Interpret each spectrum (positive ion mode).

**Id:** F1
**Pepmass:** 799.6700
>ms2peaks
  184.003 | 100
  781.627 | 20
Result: Ion formula probably C46H92N2O6P+. RT = 22.8 min

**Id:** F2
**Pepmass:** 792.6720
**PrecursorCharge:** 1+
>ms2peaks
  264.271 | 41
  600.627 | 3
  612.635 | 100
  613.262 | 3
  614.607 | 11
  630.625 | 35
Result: Ion formula probably C48H90NO7+. RT = 23.3 min

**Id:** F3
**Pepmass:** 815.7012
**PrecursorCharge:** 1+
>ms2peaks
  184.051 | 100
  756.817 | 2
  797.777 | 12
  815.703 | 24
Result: Ion formula probably C47H96N2O6P+. A better scan would help confirm this. RT = 23.5 min

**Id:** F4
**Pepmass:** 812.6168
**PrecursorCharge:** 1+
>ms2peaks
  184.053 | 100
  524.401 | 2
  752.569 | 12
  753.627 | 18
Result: Ion C46H87NO8P+, likely [M+H]+ of C46H86NO8P; structure open. A better scan would help confirm this. Estimated probability 0.86. RT = 21.7 min

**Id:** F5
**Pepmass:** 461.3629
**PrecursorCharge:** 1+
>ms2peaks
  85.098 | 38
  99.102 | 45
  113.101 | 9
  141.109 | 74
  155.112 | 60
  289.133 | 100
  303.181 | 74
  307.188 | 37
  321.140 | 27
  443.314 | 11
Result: Ion formula probably C29H49O4+. A better scan would help confirm this. Much of the strong signal is not assigned to this ion. RT = 23.7 min

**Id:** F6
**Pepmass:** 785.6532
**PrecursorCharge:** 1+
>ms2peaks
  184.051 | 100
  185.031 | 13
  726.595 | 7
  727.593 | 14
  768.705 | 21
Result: Probably SM 40:2;O2, C45H89N2O6P, as [M+H]+. A better scan would help confirm this. Estimated probability 0.88. RT = 21.9 min

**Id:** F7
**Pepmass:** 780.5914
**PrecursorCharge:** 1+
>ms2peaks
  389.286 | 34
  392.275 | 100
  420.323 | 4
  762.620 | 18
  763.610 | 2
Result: Ion formula probably C45H83NO7P+. A better scan would help confirm this. RT = 22.7 min

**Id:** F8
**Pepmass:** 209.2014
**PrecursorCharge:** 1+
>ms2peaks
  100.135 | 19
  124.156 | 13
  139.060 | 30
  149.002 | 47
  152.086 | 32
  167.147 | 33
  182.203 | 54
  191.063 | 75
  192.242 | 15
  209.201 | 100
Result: Ion formula C13H25N2+; adduct and structure open. A better scan would help confirm this. RT = 22.7 min

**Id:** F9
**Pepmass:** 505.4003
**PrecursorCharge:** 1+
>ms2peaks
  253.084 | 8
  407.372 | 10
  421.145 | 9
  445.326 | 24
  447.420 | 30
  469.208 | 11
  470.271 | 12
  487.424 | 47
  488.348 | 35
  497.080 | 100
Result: Ion formula probably C30H53N2O4+. A better scan would help confirm this. RT = 22.4 min

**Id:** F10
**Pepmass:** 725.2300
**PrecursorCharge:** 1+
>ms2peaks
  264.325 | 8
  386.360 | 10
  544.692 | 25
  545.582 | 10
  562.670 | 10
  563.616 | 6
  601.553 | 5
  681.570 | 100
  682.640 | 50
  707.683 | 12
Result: Ion formula probably C33H41O18+. A better scan would help confirm this. Much of the strong signal is not assigned to this ion. RT = 21.6 min

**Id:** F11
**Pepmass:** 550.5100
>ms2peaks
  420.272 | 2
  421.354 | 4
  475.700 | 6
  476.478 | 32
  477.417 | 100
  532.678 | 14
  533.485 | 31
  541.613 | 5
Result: Ion formula probably C35H66NO3+. The selected precursor is its M+2 isotope peak. Estimated probability 0.66. RT = 23.3 min

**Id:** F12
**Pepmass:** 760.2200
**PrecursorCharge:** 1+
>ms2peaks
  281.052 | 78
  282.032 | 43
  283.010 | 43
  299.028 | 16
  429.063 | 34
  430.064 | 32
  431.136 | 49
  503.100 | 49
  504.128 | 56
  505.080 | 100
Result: Likely siloxane background ion. A better scan would help confirm this. Estimated probability 0.93. RT = 22.6 min

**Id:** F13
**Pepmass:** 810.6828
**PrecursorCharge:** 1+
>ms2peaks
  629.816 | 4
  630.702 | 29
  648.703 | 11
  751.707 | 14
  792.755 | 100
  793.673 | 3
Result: Ion formula C48H92NO8+; adduct and structure open. A better scan would help confirm this. Much of the strong signal is not assigned to this ion. RT = 23.3 min

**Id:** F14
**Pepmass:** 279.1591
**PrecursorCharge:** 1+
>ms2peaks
  149.024 | 100 (C8H5O3+)
  237.784 | 2
  279.157 | 5 (C16H23O4+ precursor)
Result: Ion C16H23O4+, likely [M+H]+ of C16H22O4; structure open. Estimated probability 0.83. RT = 22.3 min.
Possible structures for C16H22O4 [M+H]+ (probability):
Dibutyl phthalate, CCCCOC(=O)c1ccccc1C(=O)OCCCC 30%
Octyl hydrogen phthalate, CCCCCCCCOC(=O)c1ccccc1C(=O)O 6%
Diisobutyl phthalate, CC(C)COC(=O)c1ccccc1C(=O)OCC(C)C 5%
other 59%

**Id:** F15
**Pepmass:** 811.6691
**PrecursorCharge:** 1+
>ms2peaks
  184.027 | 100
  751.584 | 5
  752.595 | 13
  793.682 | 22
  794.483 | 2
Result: Ion formula probably C47H92N2O6P+. A better scan would help confirm this. RT = 22.3 min

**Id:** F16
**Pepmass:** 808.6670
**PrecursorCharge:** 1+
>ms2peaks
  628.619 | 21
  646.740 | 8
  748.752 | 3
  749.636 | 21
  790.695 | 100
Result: Ion formula C48H90NO8+; adduct and structure open. A better scan would help confirm this. Much of the strong signal is not assigned to this ion. RT = 22.4 min

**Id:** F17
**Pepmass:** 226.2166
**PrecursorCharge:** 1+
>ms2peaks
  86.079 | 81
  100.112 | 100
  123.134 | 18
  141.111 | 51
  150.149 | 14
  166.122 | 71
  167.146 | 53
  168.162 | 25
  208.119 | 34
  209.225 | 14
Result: Ion formula probably C14H28NO+. RT = 22.9 min

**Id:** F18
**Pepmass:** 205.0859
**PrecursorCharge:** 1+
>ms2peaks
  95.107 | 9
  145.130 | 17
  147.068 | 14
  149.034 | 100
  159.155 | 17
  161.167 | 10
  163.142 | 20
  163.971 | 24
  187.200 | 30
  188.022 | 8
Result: Ion formula probably C12H13O3+. A better scan would help confirm this. Much of the strong signal is not assigned to this ion. RT = 23.7 min

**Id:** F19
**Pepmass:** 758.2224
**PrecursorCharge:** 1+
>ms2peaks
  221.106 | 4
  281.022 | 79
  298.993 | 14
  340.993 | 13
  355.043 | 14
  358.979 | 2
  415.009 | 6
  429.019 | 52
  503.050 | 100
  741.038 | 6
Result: Likely siloxane background ion. A better scan would help confirm this. Estimated probability 0.93. RT = 22.7 min

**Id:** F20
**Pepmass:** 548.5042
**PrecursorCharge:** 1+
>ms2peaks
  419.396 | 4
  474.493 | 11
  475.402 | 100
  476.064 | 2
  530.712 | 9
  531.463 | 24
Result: Ion formula C35H66NO3+; adduct and structure open. A better scan would help confirm this. RT = 23.2 min

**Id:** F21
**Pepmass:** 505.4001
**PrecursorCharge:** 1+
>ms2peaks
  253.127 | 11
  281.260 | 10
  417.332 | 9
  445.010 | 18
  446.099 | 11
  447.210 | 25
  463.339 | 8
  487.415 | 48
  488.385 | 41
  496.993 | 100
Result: Ion formula probably C30H53N2O4+. A better scan would help confirm this. RT = 23.9 min

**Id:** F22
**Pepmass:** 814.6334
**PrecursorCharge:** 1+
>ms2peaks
  184.014 | 100
  753.586 | 3
  754.575 | 17 (C43H81NO7P+ (C3H8O lost))
  755.571 | 7
  814.642 | 15 (C46H89NO8P+ precursor)
Result: Ion formula probably C46H89NO8P+. A better scan would help confirm this. Estimated probability 0.80. RT = 21.9 min

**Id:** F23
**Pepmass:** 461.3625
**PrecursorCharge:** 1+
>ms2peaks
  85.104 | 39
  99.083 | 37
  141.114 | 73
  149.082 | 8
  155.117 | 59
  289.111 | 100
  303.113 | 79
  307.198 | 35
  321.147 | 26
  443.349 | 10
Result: Ion formula probably C29H49O4+. A better scan would help confirm this. Much of the strong signal is not assigned to this ion. RT = 22.3 min

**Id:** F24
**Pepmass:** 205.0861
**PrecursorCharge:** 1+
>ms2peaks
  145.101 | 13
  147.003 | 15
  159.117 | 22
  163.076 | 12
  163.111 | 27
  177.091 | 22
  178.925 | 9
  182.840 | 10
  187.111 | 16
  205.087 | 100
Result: Ion formula probably C12H13O3+. A better scan would help confirm this. RT = 22.8 min

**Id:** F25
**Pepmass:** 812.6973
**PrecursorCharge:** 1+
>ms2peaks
  184.074 | 28 (C9H12O4+•)
  266.286 | 12
  284.295 | 24 (C18H38NO+)
  302.305 | 9
  366.375 | 4
  614.618 | 6
  622.477 | 3
  629.605 | 4
  632.634 | 100 (C42H82NO2+)
  753.580 | 5
Result: Tentatively the lipid HexCer 42:1;O2 (C48H93NO8, [M+H]+). Estimated probability 0.61. RT = 23.7 min

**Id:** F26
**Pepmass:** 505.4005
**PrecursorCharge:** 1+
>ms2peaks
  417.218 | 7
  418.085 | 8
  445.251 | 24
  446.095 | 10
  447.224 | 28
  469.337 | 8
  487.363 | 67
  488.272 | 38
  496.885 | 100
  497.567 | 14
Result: Ion formula probably C30H53N2O4+. A better scan would help confirm this. RT = 21.6 min

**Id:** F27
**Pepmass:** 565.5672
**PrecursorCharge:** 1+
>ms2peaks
  281.296 | 27 (C18H37N2+)
  282.280 | 98 (C18H36NO+)
  283.283 | 5
  299.307 | 45 (C18H39N2O+)
  309.328 | 26 (C20H41N2+)
  310.311 | 100 (C20H40NO+)
  311.315 | 6
  327.338 | 44 (C20H43N2O+)
  328.341 | 3
  565.567 | 4 (C36H73N2O2+ precursor)
Result: Likely N-[2-(hexadecanoylamino)ethyl]octadecanamide, CCCCCCCCCCCCCCCCCC(=O)NCCNC(=O)CCCCCCCCCCCCCCC or a close isomer (C36H72N2O2, [M+H]+). Estimated probability 0.73. RT = 22.7 min.
Possible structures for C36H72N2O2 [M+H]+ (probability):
N-[2-(hexadecanoylamino)ethyl]octadecanamide, CCCCCCCCCCCCCCCCCC(=O)NCCNC(=O)CCCCCCCCCCCCCCC 73%
other 27%

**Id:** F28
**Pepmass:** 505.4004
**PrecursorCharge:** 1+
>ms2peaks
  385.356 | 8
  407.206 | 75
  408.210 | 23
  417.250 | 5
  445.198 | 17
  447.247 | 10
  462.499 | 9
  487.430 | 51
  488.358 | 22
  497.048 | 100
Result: Ion formula probably C30H53N2O4+. A better scan would help confirm this. Much of the strong signal is not assigned to this ion. RT = 22.8 min

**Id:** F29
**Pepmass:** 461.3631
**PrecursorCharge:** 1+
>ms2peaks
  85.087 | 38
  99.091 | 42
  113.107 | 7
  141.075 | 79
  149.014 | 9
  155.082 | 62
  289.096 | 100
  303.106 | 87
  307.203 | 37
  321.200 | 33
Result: Ion formula C29H49O4+; adduct and structure open. A better scan would help confirm this. Much of the strong signal is not assigned to this ion. RT = 22.9 min

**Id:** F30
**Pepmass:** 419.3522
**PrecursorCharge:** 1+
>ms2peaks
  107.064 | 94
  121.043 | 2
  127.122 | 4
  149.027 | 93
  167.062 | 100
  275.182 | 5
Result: Ion formula probably C27H47O3+. A better scan would help confirm this. Much of the strong signal is not assigned to this ion. RT = 23.3 min

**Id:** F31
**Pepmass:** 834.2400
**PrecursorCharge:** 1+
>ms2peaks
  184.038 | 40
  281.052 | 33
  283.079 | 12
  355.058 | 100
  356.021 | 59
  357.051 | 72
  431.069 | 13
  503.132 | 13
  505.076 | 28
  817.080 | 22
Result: Likely siloxane background ion. A better scan would help confirm this. Estimated probability 0.93. RT = 23.6 min

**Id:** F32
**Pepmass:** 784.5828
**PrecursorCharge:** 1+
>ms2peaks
  146.982 | 100 (C2H5NaO4P+)
  441.239 | 6 (C21H39NaO6P+)
  579.536 | 59 (C37H71O4+)
  601.518 | 68 (C37H70NaO4+)
  725.511 | 26 (C39H75NaO8P+ (C3H9N lost))
  784.585 | 10 (C42H84NNaO8P+ precursor)
Result: Ion formula probably C42H84NNaO8P+. Estimated probability 0.63. RT = 21.8 min

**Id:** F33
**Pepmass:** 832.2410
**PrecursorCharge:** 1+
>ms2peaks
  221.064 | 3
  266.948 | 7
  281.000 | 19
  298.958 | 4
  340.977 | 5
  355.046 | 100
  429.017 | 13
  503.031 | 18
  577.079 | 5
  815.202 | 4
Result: Likely siloxane background ion. A better scan would help confirm this. Estimated probability 0.93. RT = 23.4 min

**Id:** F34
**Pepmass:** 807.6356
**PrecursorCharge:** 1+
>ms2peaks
  146.982 | 11 (C2H5NaO4P+)
  584.577 | 3
  602.589 | 2
  624.570 | 100
  748.562 | 30 (C42H80NNaO6P+ (C3H9N lost))
  807.638 | 3 (C45H89N2NaO6P+ precursor)
Result: Tentatively the lipid SM 40:2;O2 (C45H89N2O6P, [M+Na]+). Estimated probability 0.51. RT = 22.2 min

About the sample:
Sample origin: Homo sapiens
Acquired on: LTQ Velos ETD
Material: cerebrospinal fluid
Clinical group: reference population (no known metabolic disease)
Method: lipidomics LC-MS/MS positive mode
Title: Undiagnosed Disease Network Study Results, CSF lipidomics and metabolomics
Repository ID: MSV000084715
